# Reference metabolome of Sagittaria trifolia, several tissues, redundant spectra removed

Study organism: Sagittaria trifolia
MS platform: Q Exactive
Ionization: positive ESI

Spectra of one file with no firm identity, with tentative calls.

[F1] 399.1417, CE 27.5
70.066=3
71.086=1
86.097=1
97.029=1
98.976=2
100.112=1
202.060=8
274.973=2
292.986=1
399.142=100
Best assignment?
Fragments with one fitting formula: 100.112 C6H14N+. No formula scored well. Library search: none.

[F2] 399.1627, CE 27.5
69.034=2 = C4H5O+
73.029=5 = C3H5O2+
85.029=8 = C4H5O2+
97.029=4 = C5H5O2+
114.092=3
127.039=2 = C6H7O3+
133.050=2 = C5H9O4+
145.050=4 = C6H9O4+
237.110=4 = C11H18NaO4+ loss of C6H10O5
399.163=100 = C17H28NaO9+ precursor
Which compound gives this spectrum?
Ion C17H28NaO9+, likely [M+Na]+ of C17H28O9; structure open.

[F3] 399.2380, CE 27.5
55.055=75 = C4H7+
57.034=59 = C3H5O+
67.055=74 = C5H7+
69.071=62 = C5H9+
79.055=83 = C6H7+
81.071=62 = C6H9+
121.065=60 = C8H9O+
159.081=62 = C11H11O+
289.180=100 = C18H25O3+ loss of C3H10O4
399.238=96 = C21H35O7+ precursor
Which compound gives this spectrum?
Ion C21H35O7+, likely [M+H]+ of C21H34O7; structure open.

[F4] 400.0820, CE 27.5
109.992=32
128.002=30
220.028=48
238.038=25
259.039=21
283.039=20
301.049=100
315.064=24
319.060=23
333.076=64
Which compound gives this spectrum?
No formula scored well. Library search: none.

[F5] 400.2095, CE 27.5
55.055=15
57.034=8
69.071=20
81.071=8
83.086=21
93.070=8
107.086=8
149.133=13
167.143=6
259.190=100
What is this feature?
Precursor loses C2H8NO4P to 259.190. Fragments with one fitting formula: 167.143 C11H19O+, 149.133 C11H17+, 107.086 C8H11+, 93.070 C7H9+, 83.086 C6H11+. No formula scored well. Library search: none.

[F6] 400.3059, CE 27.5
81.070=44 = C6H9+
91.055=33 = C7H7+
93.070=38 = C7H9+
95.086=34 = C7H11+
105.070=26 = C8H9+
107.086=28 = C8H11+
179.143=25 = C12H19O+
259.206=31
277.217=31
351.252=100
What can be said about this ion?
Ion C22H42NO5+, likely [M+NH4]+ of C22H38O5; structure open. Likely class: Fatty Acyls.

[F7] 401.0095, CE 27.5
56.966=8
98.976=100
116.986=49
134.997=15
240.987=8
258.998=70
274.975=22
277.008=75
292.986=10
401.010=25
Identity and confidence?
Probably not a sample metabolite as such: calcium adduct ion, CaC13H15NO9S+.

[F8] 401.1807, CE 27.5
67.055=27 = C5H7+
69.071=17 = C5H9+
81.071=100 = C6H9+
85.029=14 = C4H5O2+
93.070=26 = C7H9+
95.086=56 = C7H11+
107.086=15 = C8H11+
109.102=24 = C8H13+
135.117=16 = C10H15+
137.132=36 = C10H17+
Best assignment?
Ion C19H29O9+, likely [M+H]+ of C19H28O9; structure open.

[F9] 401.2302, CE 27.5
61.935=15
67.055=22 = C5H7+
79.055=31 = C6H7+
81.071=35 = C6H9+
91.055=30 = C7H7+
93.071=18 = C7H9+
109.065=16 = C7H9O+
163.111=18 = C9H16NaO+
239.158=15
401.230=100 = C22H34NaO5+ precursor
Best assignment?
Tentative composition C22H34NaO5+.

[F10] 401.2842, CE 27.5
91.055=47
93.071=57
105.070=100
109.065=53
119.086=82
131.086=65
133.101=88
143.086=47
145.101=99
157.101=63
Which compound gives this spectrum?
Formula candidates: C29H37O+ (score 0.89, explains 92%). If C29H37O+: fragment formulas: 157.101 C12H13+, 145.101 C11H13+, 143.086 C11H11+, 133.101 C10H13+, 131.086 C10H11+, 119.086 C9H11+, 109.065 C7H9O+, 105.070 C8H9+, 93.071 C7H9+, 91.055 C7H7+. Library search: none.

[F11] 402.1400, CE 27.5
161.060=24 = C10H9O2+
167.070=100 = C9H11O3+
181.086=21 = C10H13O3+
193.086=32 = C11H13O3+
209.081=31 = C11H13O4+ loss of C6H11NO6
321.097=52 = C16H17O7+ loss of CH7NO3
323.113=38 = C16H19O7+ loss of CH5NO3
339.108=38 = C16H19O8+ loss of CH5NO2
349.092=69 = C17H17O8+ loss of 2 H2O + NH3
357.118=68 = C16H21O9+ loss of CH3NO
Which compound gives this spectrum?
Tentative composition C17H24NO10+.

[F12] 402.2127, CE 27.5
81.071=66 = C6H9+
93.070=22 = C7H9+
95.086=31 = C7H11+
105.070=54 = C8H9+
107.086=40 = C8H11+
119.086=98 = C9H11+
133.101=30 = C10H13+
135.117=37 = C10H15+
161.132=52 = C12H17+
189.164=100 = C14H21+
Best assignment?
Tentative composition C19H32NO8+. Likely class: Prenol lipids.
Possible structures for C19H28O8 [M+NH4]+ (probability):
  Artesunate, CC1CCC2C(C)C(OC(=O)CCC(=O)O)OC3OC4(C)CCC1C32OO4, p=0.10
  CC1CCC2C(C)C(C(=O)OCCC(=O)O)OC3OC4(C)CCC1C32OO4, p=0.04
  CC1C(OC(=O)CCC(=O)O)OC2OC3(C)CCC4(OO3)C(C)CCC1C24, p=0.04
  something else, p=0.82

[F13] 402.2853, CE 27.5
55.019=75 = C3H3O+
55.055=61 = C4H7+
67.055=45 = C5H7+
81.071=34 = C6H9+
97.102=39 = C7H13+
125.096=100 = C8H13O+
227.128=53 = C12H19O4+ loss of C9H21NO2
275.201=44 = C18H27O2+ loss of C3H13NO4
293.211=33 = C18H29O3+ loss of C3H11NO3
367.248=90 = C21H35O5+ loss of H2O + NH3
Which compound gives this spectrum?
Tentatively the lipid MG 18:3;O2 (C21H36O6, [M+NH4]+).

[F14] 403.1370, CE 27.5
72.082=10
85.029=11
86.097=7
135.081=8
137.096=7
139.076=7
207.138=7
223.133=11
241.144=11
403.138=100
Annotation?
Fragments with one fitting formula: 139.076 C8H11O2+, 137.096 C9H13O+, 135.081 C9H11O+, 85.029 C4H5O2+. No formula scored well. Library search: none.

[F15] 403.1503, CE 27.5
167.070=33 = C9H11O3+
213.102=19 = C13H13N2O+ loss of C7H10O6
241.097=37 = C14H13N2O2+ loss of C6H10O5
255.113=37 = C15H15N2O2+ loss of C5H8O5
269.092=25 = C15H13N2O3+ loss of C5H10O4
283.108=44 = C16H15N2O3+ loss of C4H8O4
311.103=29 = C17H15N2O4+ loss of C3H8O3
343.129=100 = C18H19N2O5+ loss of C2H4O2
371.124=80 = C19H19N2O6+ loss of CH4O
403.149=19 = C20H23N2O7+ precursor
Annotation?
Ion C20H23N2O7+, likely [M+H]+ of C20H22N2O7; structure open.

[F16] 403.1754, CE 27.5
81.034=46 = C5H5O+
105.070=48 = C8H9+
109.065=73 = C7H9O+
119.086=54 = C9H11+
123.081=62 = C8H11O+
145.101=74 = C11H13+
223.112=46 = C16H15O+ loss of C6H12O6
239.143=47 = C17H19O+ loss of C5H8O6
281.154=93 = C19H21O2+ loss of C3H6O5
403.176=100 = C22H27O7+ precursor
Best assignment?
Ion C22H27O7+, likely [M+H]+ of C22H26O7; structure open.

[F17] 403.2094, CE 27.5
67.055=1 = C5H7+
69.882=1
81.071=1 = C6H9+
93.071=1 = C7H9+
96.019=1
151.075=2 = C9H11O2+
181.086=1 = C10H13O3+
329.173=1 = C18H26NaO4+ loss of C3H6O2
350.241=1
403.209=100 = C21H32NaO6+ precursor
Best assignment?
Tentative composition C21H32NaO6+.

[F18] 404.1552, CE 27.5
85.029=43 = C4H5O2+
91.055=14 = C7H7+
119.049=24 = C8H7O+
123.117=45 = C9H15+
147.044=19 = C9H7O2+
175.039=43 = C10H7O3+
192.041=11 = C10H8O4+•
207.065=100 = C11H11O4+ loss of C6H15NO6
207.138=31 = C13H19O2+ loss of C4H7NO8
225.076=40 = C11H13O5+ loss of C6H13NO5
What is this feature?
[M+NH4]+ of C17H22O10; a weak lead is Sinapic acid O-glucoside, COc1cc(C=CC(=O)O)cc(OC)c1OC1OC(CO)C(O)C(O)C1O or something close to it.
Possible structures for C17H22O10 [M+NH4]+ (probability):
  Sinapic acid O-glucoside, COc1cc(C=CC(=O)O)cc(OC)c1OC1OC(CO)C(O)C(O)C1O, p=0.25
  Sinapoylhexoside, COc1cc(C=CC(=O)OC2OC(CO)C(O)C(O)C2O)cc(OC)c1O, p=0.24
  something else, p=0.51

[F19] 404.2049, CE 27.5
67.055=3 = C5H7+
79.055=3 = C6H7+
81.071=3 = C6H9+
105.071=2 = C8H9+
137.060=3 = C8H9O2+
162.128=3 = C11H16N+
204.138=5 = C13H18NO+
232.168=2 = C13H23NNaO+ loss of C7H8O5
386.195=16 = C20H29NNaO5+ loss of H2O
404.205=100 = C20H31NNaO6+ precursor
Best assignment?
Tentative composition C20H31NNaO6+.

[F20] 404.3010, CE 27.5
67.055=75 = C5H7+
71.086=46 = C5H11+
79.055=42 = C6H7+
81.071=98 = C6H9+
93.070=69 = C7H9+
99.081=44 = C6H11O+
104.993=58
107.086=51 = C8H11+
269.176=100
351.253=56 = C21H35O4+ loss of 2 H2O + NH3
Annotation?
Ion C21H42NO6+, likely [M+NH4]+ of C21H38O6; structure open.

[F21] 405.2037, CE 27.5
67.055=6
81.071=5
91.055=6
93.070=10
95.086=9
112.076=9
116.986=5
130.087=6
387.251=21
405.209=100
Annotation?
Fragments with one fitting formula: 130.087 C6H12NO2+, 112.076 C6H10NO+, 95.086 C7H11+, 93.070 C7H9+, 81.071 C6H9+. No formula scored well. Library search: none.

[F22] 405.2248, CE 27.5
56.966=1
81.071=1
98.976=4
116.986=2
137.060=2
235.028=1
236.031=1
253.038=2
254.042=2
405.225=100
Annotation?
Fragments with one fitting formula: 137.060 C8H9O2+. No formula scored well. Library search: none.

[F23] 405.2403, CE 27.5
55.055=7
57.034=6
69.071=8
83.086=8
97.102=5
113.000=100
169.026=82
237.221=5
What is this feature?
Formula candidates: C20H38O6P+ (score 0.45, explains 64%). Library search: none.

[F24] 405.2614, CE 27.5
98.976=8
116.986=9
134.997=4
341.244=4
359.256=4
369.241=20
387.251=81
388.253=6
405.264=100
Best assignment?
Precursor loses H2O to 387.251, 2 H2O to 369.241. Formula candidates: C22H38NaO5+ (score 0.09, explains 41%). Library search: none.

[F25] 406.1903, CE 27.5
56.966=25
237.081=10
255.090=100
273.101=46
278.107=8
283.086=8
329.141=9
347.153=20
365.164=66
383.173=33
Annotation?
Reads as metal adduct ion.

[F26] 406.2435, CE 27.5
57.034=35 = C3H5O+
67.055=11 = C5H7+
69.071=7 = C5H9+
91.055=8 = C7H7+
93.070=66 = C7H9+
95.086=7 = C7H11+
97.065=49 = C6H9O+
111.081=25 = C7H11O+
139.075=28 = C8H11O2+
171.102=100 = C9H15O3+
Annotation?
Tentative composition C19H36NO8+.

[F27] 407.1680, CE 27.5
81.071=15 = C6H9+
91.055=6 = C7H7+
93.071=18 = C7H9+
95.086=9 = C7H11+
121.101=6 = C9H13+
173.006=21 = C4H6NaO6+
257.152=7 = C15H22NaO2+ loss of C4H6O6
389.157=100 = C19H26NaO7+ loss of H2O
390.159=6
407.164=39 = C19H28NaO8+ precursor
What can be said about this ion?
Tentative composition C19H28NaO8+.

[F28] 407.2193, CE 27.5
81.071=75 = C6H9+
95.086=88 = C7H11+
105.071=100 = C8H9+
147.117=71 = C11H15+
333.172=81
366.215=69
Identity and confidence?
Tentative composition C24H32NaO4+.

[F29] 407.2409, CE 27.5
84.045=1
91.055=1 = C7H7+
93.070=1 = C7H9+
95.050=1 = C6H7O+
105.070=1 = C8H9+
107.086=1 = C8H11+
119.086=1 = C9H11+
145.101=1 = C11H13+
157.101=1 = C12H13+
407.240=100 = C21H36NaO6+ precursor
Annotation?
[M+Na]+ of C21H36O6; a weak lead is CCCCCC(=O)OC1C=C(CO)C(O)(CO)C2(C)C(O)CCC(C)(C)C12 or something close to it.
Possible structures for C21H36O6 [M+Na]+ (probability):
  CCCCCC(=O)OC1C=C(CO)C(O)(CO)C2(C)C(O)CCC(C)(C)C12, p=0.31
  Dihydrosarcostin, CC(O)C1(O)CCC2(O)C3(O)CCC4CC(O)CCC4(C)C3CC(O)C12C, p=0.04
  COC1C(O)C(C)(C)C2(O)C(O)CC34CC(CCC3C(C)(O)C12)C(C)(O)C4 (in silico), p=0.03
  something else, p=0.62

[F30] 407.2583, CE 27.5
79.055=9 = C6H7+
81.071=11 = C6H9+
91.055=9 = C7H7+
93.071=11 = C7H9+
95.050=21 = C6H7O+
105.070=19 = C8H9+
119.086=10 = C9H11+
143.086=11 = C11H11+
145.101=12 = C11H13+
407.258=100 = C27H35O3+ precursor
Which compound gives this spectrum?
Tentative composition C27H35O3+.

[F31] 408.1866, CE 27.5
69.034=32 = C4H5O+
81.034=30 = C5H5O+
85.029=100 = C4H5O2+
87.008=42 = C3H3O3+
97.029=47 = C5H5O2+
105.019=57 = C3H5O4+
109.029=35 = C6H5O2+
127.039=80 = C6H7O3+
145.050=44 = C6H9O4+
159.029=22 = C6H7O5+
Annotation?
Ion C17H30NO10+, likely [M+NH4]+ of C17H26O10; structure open.

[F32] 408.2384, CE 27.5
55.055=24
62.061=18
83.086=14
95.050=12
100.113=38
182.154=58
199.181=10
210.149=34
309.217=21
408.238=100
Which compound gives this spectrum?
Formula candidates: C22H34NO6+ (score 0.90, explains 61%). Top candidate: [M+H]+ of C22H33NO6. If C22H34NO6+: peaks explained: 210.149 C12H20NO2+, 182.154 C11H20NO+, 100.113 C6H14N+, 95.050 C6H7O+, 83.086 C6H11+, 62.061 C2H8NO+, 55.055 C4H7+. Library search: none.

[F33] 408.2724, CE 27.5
109.050=12 = C3H9O4+
234.146=16 = C12H21NNaO2+ loss of C9H18O3
246.183=5 = C14H25NNaO+ loss of C7H14O4
292.188=11 = C15H27NNaO3+ loss of C6H12O2
346.272=13 = C20H37NNaO2+ loss of CH2O3
374.267=100
375.270=8
390.262=52 = C21H37NNaO4+ loss of H2O
What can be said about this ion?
Ion C21H39NNaO5+, likely [M+Na]+ of C21H39NO5; structure open.

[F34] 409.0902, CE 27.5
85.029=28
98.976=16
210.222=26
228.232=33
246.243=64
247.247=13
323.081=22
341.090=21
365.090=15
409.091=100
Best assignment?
No formula scored well. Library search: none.
